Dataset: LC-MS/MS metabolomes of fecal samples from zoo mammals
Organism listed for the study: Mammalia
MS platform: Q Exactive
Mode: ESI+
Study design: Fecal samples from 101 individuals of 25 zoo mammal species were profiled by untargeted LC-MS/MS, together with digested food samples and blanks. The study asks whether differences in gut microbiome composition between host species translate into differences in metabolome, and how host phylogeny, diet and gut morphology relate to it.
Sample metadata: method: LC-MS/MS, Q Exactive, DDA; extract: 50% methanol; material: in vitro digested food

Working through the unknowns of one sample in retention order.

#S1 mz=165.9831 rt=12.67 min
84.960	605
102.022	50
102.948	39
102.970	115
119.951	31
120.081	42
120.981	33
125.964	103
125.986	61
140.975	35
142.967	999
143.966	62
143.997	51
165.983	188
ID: Likely inorganic or metal-containing ion.

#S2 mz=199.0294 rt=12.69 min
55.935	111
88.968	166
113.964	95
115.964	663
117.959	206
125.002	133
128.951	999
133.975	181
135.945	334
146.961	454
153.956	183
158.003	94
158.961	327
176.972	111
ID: Likely inorganic or metal-containing ion.

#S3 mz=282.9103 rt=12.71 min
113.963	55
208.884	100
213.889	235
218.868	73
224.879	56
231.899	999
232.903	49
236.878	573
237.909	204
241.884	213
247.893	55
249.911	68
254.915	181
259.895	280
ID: Likely inorganic or metal-containing ion.

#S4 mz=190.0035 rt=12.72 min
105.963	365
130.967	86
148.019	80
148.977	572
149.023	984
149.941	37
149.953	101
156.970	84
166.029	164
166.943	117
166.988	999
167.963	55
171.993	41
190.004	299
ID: Likely inorganic or metal-containing ion.

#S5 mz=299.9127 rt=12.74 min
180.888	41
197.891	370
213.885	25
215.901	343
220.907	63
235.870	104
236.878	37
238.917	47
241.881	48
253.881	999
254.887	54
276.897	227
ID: Likely inorganic or metal-containing ion.

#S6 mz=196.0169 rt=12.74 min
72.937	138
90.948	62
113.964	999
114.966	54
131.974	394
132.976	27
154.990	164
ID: Likely inorganic or metal-containing ion.

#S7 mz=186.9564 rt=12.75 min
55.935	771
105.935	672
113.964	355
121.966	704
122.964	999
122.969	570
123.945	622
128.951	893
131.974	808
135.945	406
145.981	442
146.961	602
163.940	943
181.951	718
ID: Likely inorganic or metal-containing ion.

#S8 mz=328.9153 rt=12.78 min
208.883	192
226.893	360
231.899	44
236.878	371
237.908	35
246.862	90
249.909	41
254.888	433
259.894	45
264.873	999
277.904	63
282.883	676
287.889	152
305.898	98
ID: Likely inorganic or metal-containing ion.
